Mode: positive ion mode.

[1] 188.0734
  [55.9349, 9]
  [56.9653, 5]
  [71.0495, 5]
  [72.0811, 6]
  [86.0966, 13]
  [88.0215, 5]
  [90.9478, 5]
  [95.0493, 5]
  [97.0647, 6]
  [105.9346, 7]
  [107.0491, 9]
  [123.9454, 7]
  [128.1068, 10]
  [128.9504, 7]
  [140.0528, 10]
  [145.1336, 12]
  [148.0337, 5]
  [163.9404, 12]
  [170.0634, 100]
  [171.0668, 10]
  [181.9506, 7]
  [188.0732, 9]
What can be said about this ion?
Likely formula C8H13NO2S ([M+H]+, ion C8H14NO2S+). Confidence 0.80. Retention time: 0.8 min.
Peak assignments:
  71.0495 = C4H7O+ (loss of C4H7NOS)
  72.0811 = C4H10N+ (loss of C4H4O2S)
  86.0966 = C5H12N+ (loss of C3H2O2S)
  88.0215 = C3H6NS+ (loss of C5H8O2)
  95.0493 = C6H7O+ (loss of C2H7NOS)
  97.0647 = C6H9O+ (loss of C2H5NOS)
  107.0491 = C7H7O+ (loss of CH7NOS)
  128.1068 = C7H14NO+ (loss of COS)
  140.0528 = C7H10NS+ (loss of CH4O2)
  170.0634 = C8H12NOS+ (loss of H2O)
  188.0732 = precursor

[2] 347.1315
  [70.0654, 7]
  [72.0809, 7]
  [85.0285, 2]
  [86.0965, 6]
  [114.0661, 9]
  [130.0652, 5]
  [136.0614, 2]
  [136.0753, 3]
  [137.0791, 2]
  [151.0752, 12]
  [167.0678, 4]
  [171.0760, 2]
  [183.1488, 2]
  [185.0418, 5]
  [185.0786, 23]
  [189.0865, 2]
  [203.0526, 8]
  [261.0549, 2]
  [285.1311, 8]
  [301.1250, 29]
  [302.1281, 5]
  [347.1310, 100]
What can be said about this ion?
Neutral losses: C6H10O5 to 185.0786, C6H12O6 to 167.0678. Fragments with one fitting formula: 171.0760 C7H11N2O3+, 130.0652 C9H8N+, 114.0661 C4H8N3O+, 86.0965 C5H12N+, 85.0285 C4H5O2+, 72.0809 C4H10N+, 70.0654 C4H8N+. Commonly read as 130.0652 (indole methylene), 86.0965 (leucine or isoleucine immonium), 70.0654 (proline immonium), though other structures fit. Formula: undetermined. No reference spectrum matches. Retention time: 1.0 min.

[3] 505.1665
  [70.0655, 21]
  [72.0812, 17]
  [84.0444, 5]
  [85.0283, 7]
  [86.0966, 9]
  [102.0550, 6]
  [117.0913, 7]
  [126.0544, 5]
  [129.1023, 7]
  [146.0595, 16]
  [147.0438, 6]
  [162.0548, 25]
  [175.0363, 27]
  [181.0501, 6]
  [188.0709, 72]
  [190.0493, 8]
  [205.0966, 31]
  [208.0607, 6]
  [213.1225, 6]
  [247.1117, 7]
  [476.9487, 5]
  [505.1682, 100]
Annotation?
Fragments with one fitting formula: 129.1023 C6H13N2O+, 117.0913 C6H13O2+, 102.0550 C4H8NO2+, 86.0966 C5H12N+, 85.0283 C4H5O2+, 84.0444 C4H6NO+, 72.0812 C4H10N+, 70.0655 C4H8N+. Commonly read as 70.0655 (proline immonium), though other structures fit. Formula: undetermined. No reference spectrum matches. Retention time: 1.0 min.

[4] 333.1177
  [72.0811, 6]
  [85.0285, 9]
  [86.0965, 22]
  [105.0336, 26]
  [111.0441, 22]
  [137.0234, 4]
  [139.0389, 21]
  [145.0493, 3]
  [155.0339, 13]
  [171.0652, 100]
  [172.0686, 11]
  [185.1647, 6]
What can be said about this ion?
Neutral losses: C6H10O5 to 171.0652. Fragments with one fitting formula: 139.0389 C7H7O3+, 111.0441 C6H7O2+, 86.0965 C5H12N+, 85.0285 C4H5O2+, 72.0811 C4H10N+. Commonly read as 86.0965 (leucine or isoleucine immonium), though other structures fit. Formula: undetermined. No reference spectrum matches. Retention time: 0.8 min.

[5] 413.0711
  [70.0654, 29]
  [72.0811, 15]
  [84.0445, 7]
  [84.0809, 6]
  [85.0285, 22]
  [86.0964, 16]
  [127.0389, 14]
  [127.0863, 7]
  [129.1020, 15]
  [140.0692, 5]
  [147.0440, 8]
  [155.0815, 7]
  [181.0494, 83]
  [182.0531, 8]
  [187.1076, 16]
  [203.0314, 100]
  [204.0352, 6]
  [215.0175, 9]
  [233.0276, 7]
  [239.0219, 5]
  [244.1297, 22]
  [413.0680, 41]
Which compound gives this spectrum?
Fragments with one fitting formula: 155.0815 C7H11N2O2+, 86.0964 C5H12N+, 85.0285 C4H5O2+, 84.0809 C5H10N+, 84.0445 C4H6NO+, 72.0811 C4H10N+, 70.0654 C4H8N+. Commonly read as 86.0964 (leucine or isoleucine immonium), 70.0654 (proline immonium), though other structures fit. Ranked ion formulas (unconfirmed): C11H18N4O11P+ (score 0.12, explains 100%). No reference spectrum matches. Retention time: 0.7 min.

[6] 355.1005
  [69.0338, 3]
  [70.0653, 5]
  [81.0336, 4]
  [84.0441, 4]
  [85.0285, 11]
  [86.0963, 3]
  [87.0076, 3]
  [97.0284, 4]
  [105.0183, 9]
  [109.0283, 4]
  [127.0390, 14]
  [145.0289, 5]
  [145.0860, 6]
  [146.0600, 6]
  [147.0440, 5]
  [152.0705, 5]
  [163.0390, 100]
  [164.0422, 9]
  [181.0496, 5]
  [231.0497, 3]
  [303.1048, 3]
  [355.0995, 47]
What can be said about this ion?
[M+H]+ of C16H18O9; a weak lead is Chlorogenic Acid, O=C(C=Cc1ccc(O)c(O)c1)OC1CC(O)(C(=O)O)CC(O)C1O or something close to it. Confidence 0.65. Retention time: 0.8 min.
Candidates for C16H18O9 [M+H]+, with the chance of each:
  Chlorogenic Acid, O=C(C=Cc1ccc(O)c(O)c1)OC1CC(O)(C(=O)O)CC(O)C1O: 0.43
  1-Caffeoylquinic acid, O=C(C=Cc1ccc(O)c(O)c1)OC1(C(=O)O)CC(O)C(O)C(O)C1: 0.22
  Cryptochlorogenic acid, O=C(C=Cc1ccc(O)c(O)c1)OC1C(O)CC(O)(C(=O)O)CC1O: 0.09
  O=C(C=Cc1ccc(O)c(O)c1)C1C(O)C(O)C(O)CC1(O)C(=O)O: 0.04
  O=COC1(O)CC(O)C(O)C(OC(=O)C=Cc2ccc(O)c(O)c2)C1: 0.04
  other: 0.18
Peak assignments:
  85.0285 = C4H5O2+
  97.0284 = C5H5O2+
  105.0183 = C3H5O4+
  145.0289 = C9H5O2+
  145.0860 = C7H13O3+
  147.0440 = C9H7O2+
  163.0390 = C9H7O3+ (loss of C7H12O6)
  181.0496 = C9H9O4+ (loss of C7H10O5)
  355.0995 = precursor

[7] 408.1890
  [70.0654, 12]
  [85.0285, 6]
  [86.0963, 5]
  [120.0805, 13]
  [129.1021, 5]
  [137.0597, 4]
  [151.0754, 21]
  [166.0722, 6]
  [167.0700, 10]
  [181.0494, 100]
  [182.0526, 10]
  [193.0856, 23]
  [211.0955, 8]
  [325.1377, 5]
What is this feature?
Fragments with one fitting formula: 120.0805 C8H10N+, 85.0285 C4H5O2+, 70.0654 C4H8N+. Formula: undetermined. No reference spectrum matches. Retention time: 0.8 min.

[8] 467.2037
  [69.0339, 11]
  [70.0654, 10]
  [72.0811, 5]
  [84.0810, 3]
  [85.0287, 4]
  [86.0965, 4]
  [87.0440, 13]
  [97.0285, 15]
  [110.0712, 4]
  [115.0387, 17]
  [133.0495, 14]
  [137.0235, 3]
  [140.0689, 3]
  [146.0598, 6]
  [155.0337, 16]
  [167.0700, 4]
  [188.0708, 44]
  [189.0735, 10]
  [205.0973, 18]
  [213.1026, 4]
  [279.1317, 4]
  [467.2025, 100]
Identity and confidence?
Fragments with one fitting formula: 115.0387 C5H7O3+, 110.0712 C5H8N3+, 97.0285 C5H5O2+, 87.0440 C4H7O2+, 86.0965 C5H12N+, 85.0287 C4H5O2+, 84.0810 C5H10N+, 72.0811 C4H10N+, 70.0654 C4H8N+, 69.0339 C4H5O+. Commonly read as 70.0654 (proline immonium), though other structures fit. Ranked ion formulas (unconfirmed): C23H27N6O5+ (score 0.18, explains 100%). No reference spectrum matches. Retention time: 0.9 min.

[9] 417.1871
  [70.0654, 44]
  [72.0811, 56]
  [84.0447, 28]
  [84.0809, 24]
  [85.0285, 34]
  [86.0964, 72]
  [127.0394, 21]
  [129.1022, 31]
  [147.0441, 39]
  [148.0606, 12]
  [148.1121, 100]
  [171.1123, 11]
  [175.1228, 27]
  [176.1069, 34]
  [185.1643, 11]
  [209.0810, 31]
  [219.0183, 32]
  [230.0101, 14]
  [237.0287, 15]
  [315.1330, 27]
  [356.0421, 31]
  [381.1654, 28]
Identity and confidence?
Neutral losses: 2 H2O to 381.1654. Fragments with one fitting formula: 148.1121 C10H14N+, 129.1022 C6H13N2O+, 86.0964 C5H12N+, 85.0285 C4H5O2+, 84.0809 C5H10N+, 84.0447 C4H6NO+, 72.0811 C4H10N+, 70.0654 C4H8N+. Commonly read as 86.0964 (leucine or isoleucine immonium), 84.0809 (lysine or pipecolate immonium), 84.0447 (glutamate or glutamine fragment), though other structures fit. Ranked ion formulas (unconfirmed): C18H29N2O9+ (score 0.31, explains 89%); C19H33N2O4S2+ (score 0.17, explains 89%). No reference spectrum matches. Retention time: 0.7 min.

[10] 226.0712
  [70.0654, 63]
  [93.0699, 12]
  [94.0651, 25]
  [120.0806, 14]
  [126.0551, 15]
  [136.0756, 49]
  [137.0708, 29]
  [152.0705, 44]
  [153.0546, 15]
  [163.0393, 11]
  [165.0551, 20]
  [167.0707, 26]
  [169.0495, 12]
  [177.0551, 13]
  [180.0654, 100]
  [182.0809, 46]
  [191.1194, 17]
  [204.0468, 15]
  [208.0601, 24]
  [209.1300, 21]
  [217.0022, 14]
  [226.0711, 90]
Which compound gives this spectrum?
Likely formula C10H11NO5 ([M+H]+, ion C10H12NO5+). A better scan would help confirm this. Confidence 0.82. Retention time: 0.8 min.
Peak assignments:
  70.0654 = C4H8N+ (loss of C6H4O5)
  93.0699 = C7H9+ (loss of C3H3NO5)
  94.0651 = C6H8N+ (loss of C4H4O5)
  120.0806 = C8H10N+ (loss of C2H2O5)
  126.0551 = C6H8NO2+ (loss of C4H4O3)
  136.0756 = C8H10NO+ (loss of C2H2O4)
  152.0705 = C8H10NO2+ (loss of C2H2O3)
  153.0546 = C8H9O3+ (loss of C2H3NO2)
  163.0393 = C9H7O3+ (loss of CH5NO2)
  165.0551 = C9H9O3+ (loss of CH3NO2)
  167.0707 = C9H11O3+ (loss of CHNO2)
  169.0495 = C8H9O4+ (loss of C2H3NO)
  180.0654 = C9H10NO3+ (loss of CH2O2)
  182.0809 = C9H12NO3+ (loss of CO2)
  208.0601 = C10H10NO4+ (loss of H2O)
  226.0711 = precursor

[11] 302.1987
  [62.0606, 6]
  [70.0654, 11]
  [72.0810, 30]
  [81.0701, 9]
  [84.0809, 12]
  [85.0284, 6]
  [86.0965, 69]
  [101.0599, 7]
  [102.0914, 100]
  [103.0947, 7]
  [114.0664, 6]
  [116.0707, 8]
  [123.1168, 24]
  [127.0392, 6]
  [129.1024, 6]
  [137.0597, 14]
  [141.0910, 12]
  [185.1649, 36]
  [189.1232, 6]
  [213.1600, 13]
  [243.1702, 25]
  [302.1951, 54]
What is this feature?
Fragments with one fitting formula: 129.1024 C6H13N2O+, 123.1168 C9H15+, 102.0914 C5H12NO+, 101.0599 C5H9O2+, 86.0965 C5H12N+, 85.0284 C4H5O2+, 84.0809 C5H10N+, 81.0701 C6H9+, 72.0810 C4H10N+, 70.0654 C4H8N+, 62.0606 C2H8NO+. Commonly read as 86.0965 (leucine or isoleucine immonium), though other structures fit. Ranked ion formulas (unconfirmed): C14H29N3O2P+ (score 0.13, explains 85%). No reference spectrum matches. Retention time: 0.7 min.

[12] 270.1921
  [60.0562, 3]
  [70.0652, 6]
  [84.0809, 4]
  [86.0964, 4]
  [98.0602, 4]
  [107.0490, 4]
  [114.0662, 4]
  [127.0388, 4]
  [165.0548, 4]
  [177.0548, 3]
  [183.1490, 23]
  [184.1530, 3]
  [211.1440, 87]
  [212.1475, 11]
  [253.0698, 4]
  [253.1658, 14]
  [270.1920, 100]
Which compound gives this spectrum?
[M+H]+ of C12H23N5O2; a weak lead is cyclo(L-Leu-Arg), CC(C)CC1NC(=O)C(CCCNC(=N)N)NC1=O or something close to it. Confidence 0.50. Retention time: 0.9 min.
Candidates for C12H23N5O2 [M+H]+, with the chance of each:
  cyclo(L-Leu-Arg), CC(C)CC1NC(=O)C(CCCNC(=N)N)NC1=O: 0.36
  CCC(C)C1NC(=O)C(CCCNC(=N)N)NC1=O (in silico): 0.08
  other: 0.56
Peak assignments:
  70.0652 = C4H8N+
  84.0809 = C5H10N+ (loss of C7H14N4O2)
  86.0964 = C5H12N+ (loss of C7H12N4O2)
  98.0602 = C5H8NO+ (loss of C7H16N4O)
  107.0490 = C7H7O+ (loss of C5H17N5O)
  114.0662 = C4H8N3O+ (loss of C8H16N2O)
  183.1490 = C10H19N2O+ (loss of C2H5N3O)
  211.1440 = C11H19N2O2+ (loss of CH5N3)
  253.1658 = C12H21N4O2+ (loss of NH3)
  270.1920 = precursor

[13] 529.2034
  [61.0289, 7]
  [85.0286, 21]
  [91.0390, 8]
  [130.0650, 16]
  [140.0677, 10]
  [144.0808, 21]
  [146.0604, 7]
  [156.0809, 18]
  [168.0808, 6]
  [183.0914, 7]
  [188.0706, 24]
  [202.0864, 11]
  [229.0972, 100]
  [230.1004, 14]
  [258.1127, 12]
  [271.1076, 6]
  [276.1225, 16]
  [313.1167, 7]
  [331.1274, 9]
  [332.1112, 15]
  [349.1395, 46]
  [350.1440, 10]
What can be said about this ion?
Likely formula C23H32N2O12 ([M+H]+, ion C23H33N2O12+). Confidence 0.82. Retention time: 0.8 min.
Peak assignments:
  61.0289 = C2H5O2+
  85.0286 = C4H5O2+
  91.0390 = C3H7O3+
  130.0650 = C9H8N+
  144.0808 = C10H10N+
  146.0604 = C9H8NO+
  156.0809 = C11H10N+
  168.0808 = C12H10N+
  183.0914 = C12H11N2+
  188.0706 = C11H10NO2+
  202.0864 = C12H12NO2+
  229.0972 = C13H13N2O2+
  258.1127 = C15H16NO3+
  271.1076 = C15H15N2O3+
  276.1225 = C15H18NO4+
  331.1274 = C17H19N2O5+ (loss of C6H14O7)
  332.1112 = C17H18NO6+ (loss of C6H15NO6)
  349.1395 = C17H21N2O6+ (loss of C6H12O6)

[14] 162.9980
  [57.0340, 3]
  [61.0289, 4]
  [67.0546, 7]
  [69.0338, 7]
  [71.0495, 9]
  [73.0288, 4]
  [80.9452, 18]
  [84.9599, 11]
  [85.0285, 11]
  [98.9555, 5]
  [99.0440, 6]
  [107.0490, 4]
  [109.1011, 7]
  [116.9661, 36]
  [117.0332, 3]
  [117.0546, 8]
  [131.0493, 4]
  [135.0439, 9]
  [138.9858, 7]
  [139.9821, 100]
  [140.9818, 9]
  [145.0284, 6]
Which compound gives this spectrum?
Likely inorganic or metal-containing ion. A better scan would help confirm this. Confidence 0.78. Retention time: 0.8 min.

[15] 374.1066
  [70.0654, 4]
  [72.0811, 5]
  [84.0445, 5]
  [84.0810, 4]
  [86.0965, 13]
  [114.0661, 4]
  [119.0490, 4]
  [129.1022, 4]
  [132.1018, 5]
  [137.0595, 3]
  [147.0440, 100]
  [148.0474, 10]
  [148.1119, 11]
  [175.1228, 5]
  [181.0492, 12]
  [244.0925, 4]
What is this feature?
Best ion formula, uncertain: C15H20NO10+. Confidence 0.64. Retention time: 0.8 min.
Peak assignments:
  147.0440 = C9H7O2+
  181.0492 = C9H9O4+ (loss of C6H11NO6)

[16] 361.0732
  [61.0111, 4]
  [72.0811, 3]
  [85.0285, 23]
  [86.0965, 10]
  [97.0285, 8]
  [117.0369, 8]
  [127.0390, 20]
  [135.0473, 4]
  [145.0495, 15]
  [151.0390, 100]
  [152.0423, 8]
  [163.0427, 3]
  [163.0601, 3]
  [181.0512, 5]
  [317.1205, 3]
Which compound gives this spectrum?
Fragments with one fitting formula: 97.0285 C5H5O2+, 86.0965 C5H12N+, 85.0285 C4H5O2+. Ranked ion formulas (unconfirmed): C10H21N2O8S2+ (score 0.19, explains 90%). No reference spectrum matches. Retention time: 0.7 min.

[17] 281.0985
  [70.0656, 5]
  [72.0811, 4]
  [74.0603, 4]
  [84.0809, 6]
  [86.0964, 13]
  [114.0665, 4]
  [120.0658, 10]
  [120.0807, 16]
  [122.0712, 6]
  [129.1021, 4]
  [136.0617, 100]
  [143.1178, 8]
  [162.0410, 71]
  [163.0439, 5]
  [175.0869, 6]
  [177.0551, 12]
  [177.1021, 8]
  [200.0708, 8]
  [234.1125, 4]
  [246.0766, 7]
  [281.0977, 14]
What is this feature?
Likely 3-hydroxy-2-(7H-purin-6-ylcarbamoylamino)butanoic acid, CC(O)C(NC(=O)Nc1ncnc2nc[nH]c12)C(=O)O (C10H12N6O4, [M+H]+). Confidence 0.72. Retention time: 0.9 min.
Candidates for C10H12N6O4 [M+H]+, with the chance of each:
  3-hydroxy-2-(7H-purin-6-ylcarbamoylamino)butanoic acid, CC(O)C(NC(=O)Nc1ncnc2nc[nH]c12)C(=O)O: 0.72
  other: 0.28
Peak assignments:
  70.0656 = C4H8N+
  84.0809 = C5H10N+ (loss of C5H3N5O4)
  120.0658 = C4H10NO3+ (*NC(C(=O)O)C(C)O)
  122.0712 = C6H8N3+ (loss of C4H5N3O4)
  136.0617 = C5H6N5+ protonated adenine
  162.0410 = C6H4N5O+ (*C(=O)Nc1ncnc2nc[nH]c12)
  281.0977 = precursor

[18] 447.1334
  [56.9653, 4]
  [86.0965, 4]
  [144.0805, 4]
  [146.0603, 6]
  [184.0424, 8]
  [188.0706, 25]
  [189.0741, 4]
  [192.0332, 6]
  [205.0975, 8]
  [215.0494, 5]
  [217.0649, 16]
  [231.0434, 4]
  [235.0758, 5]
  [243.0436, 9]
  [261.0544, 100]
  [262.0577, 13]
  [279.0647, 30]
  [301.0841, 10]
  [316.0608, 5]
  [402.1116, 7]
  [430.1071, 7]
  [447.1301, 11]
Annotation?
Ranked ion formulas (unconfirmed): C20H23N4O6S+ (score 0.76, explains 97%). Top candidate: [M+H]+ of C20H22N4O6S. Under C20H23N4O6S+: assigned ions: 430.1071 C20H20N3O6S+, 402.1116 C19H20N3O5S+, 301.0841 C12H17N2O5S+, 205.0975 C11H13N2O2+, 192.0332 C6H10NO4S+, 188.0706 C11H10NO2+, 184.0424 C8H10NO2S+, 146.0603 C9H8NO+, 144.0805 C10H10N+, 86.0965 C5H12N+. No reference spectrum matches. Retention time: 0.9 min.

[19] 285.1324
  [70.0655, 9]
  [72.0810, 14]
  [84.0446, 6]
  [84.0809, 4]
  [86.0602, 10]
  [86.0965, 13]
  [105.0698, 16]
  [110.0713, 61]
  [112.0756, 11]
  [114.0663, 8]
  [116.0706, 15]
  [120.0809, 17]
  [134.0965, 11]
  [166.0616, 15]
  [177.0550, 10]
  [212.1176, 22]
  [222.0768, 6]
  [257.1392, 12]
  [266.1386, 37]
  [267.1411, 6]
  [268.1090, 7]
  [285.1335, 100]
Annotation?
[M+H]+ of C15H16N4O2; a weak lead is CYCLO(-HIS-PHE), O=C1NC(Cc2cnc[nH]2)C(=O)NC1Cc1ccccc1 or something close to it. Confidence 0.54. Retention time: 0.8 min.
Candidates, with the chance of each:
  CYCLO(-HIS-PHE), O=C1NC(Cc2cnc[nH]2)C(=O)NC1Cc1ccccc1 as [M+H]+: 0.54
  Phe-his, NC(Cc1ccccc1)C(=O)NC(Cc1cnc[nH]1)C(=O)O as [M+H-H2O]+: 0.04
  other: 0.42
Peak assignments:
  70.0655 = C4H8N+
  72.0810 = C4H10N+
  84.0446 = C4H6NO+
  84.0809 = C5H10N+
  86.0602 = C4H8NO+ (loss of C11H9N3O)
  86.0965 = C5H12N+ (loss of C10H5N3O2)
  105.0698 = C8H9+ (loss of C7H8N4O2)
  110.0713 = C5H8N3+ (loss of C10H9NO2)
  114.0663 = C4H8N3O+ (loss of C11H9NO)
  116.0706 = C5H10NO2+ (loss of C10H7N3)
  120.0809 = C8H10N+ (loss of C7H7N3O2)
  134.0965 = C9H12N+ (loss of C6H5N3O2)
  166.0616 = C7H8N3O2+ (loss of C8H9N)
  212.1176 = C13H14N3+ (loss of C2H3NO2)
  257.1392 = C14H17N4O+ (loss of CO)
  268.1090 = C15H14N3O2+ (loss of NH3)
  285.1335 = precursor

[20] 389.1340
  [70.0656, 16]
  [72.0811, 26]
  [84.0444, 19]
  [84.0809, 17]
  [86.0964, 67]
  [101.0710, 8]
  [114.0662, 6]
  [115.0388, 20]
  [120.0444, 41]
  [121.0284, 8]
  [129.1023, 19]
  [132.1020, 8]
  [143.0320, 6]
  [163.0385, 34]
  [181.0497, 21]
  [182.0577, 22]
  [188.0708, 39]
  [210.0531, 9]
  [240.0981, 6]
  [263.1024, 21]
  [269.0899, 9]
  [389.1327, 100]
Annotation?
Likely formula C17H22N2O7 ([M+Na]+, ion C17H22N2NaO7+). Another ion of the same compound would help confirm this. Confidence 0.71. Retention time: 0.9 min.
Peak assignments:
  70.0656 = C4H8N+
  72.0811 = C4H10N+
  84.0444 = C4H6NO+
  84.0809 = C5H10N+
  86.0964 = C5H12N+
  101.0710 = C4H9N2O+
  115.0388 = C5H7O3+
  120.0444 = C7H6NO+
  121.0284 = C7H5O2+
  129.1023 = C6H13N2O+
  132.1020 = C6H14NO2+
  143.0320 = C4H8NaO4+
  163.0385 = C9H7O3+
  181.0497 = C9H9O4+
  182.0577 = C10H9NNaO+
  188.0708 = C11H10NO2+
  210.0531 = C11H9NNaO2+ (loss of C6H13NO5)
  263.1024 = C13H15N2O4+ (loss of C4H7NaO3)
  269.0899 = C13H14N2NaO3+ (loss of C4H8O4)
  389.1327 = precursor

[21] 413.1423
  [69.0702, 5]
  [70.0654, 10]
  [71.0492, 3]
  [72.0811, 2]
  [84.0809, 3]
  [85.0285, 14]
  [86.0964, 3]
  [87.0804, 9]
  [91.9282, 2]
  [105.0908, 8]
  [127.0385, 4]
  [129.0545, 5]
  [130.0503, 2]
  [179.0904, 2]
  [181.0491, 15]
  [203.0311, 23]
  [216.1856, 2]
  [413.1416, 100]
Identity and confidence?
Fragments with one fitting formula: 130.0503 C5H8NO3+, 105.0908 C5H13O2+, 87.0804 C5H11O+, 86.0964 C5H12N+, 85.0285 C4H5O2+, 84.0809 C5H10N+, 72.0811 C4H10N+, 71.0492 C4H7O+, 70.0654 C4H8N+, 69.0702 C5H9+. Commonly read as 70.0654 (proline immonium), though other structures fit. Ranked ion formulas (unconfirmed): C13H26N4O9P+ (score 0.09, explains 93%). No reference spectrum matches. Retention time: 0.8 min.

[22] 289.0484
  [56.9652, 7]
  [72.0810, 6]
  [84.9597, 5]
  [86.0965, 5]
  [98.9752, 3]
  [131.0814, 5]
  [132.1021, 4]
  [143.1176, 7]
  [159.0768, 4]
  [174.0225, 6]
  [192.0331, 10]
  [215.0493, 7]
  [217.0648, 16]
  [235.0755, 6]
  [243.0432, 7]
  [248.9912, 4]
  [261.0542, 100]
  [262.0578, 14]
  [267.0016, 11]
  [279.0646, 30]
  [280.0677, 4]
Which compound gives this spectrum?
Neutral losses: CO to 261.0542. Fragments with one fitting formula: 131.0814 C5H11N2O2+, 72.0810 C4H10N+. Formula: undetermined. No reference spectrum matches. Retention time: 0.9 min.

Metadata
Sample origin: Mus musculus
Acquired on: Q Exactive
Study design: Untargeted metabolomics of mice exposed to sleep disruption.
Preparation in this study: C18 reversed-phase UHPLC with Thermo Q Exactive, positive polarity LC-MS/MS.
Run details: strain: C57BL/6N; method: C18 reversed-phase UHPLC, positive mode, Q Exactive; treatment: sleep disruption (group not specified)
Title: ONR MouseStudy
Tags: Sleep disruption
Repository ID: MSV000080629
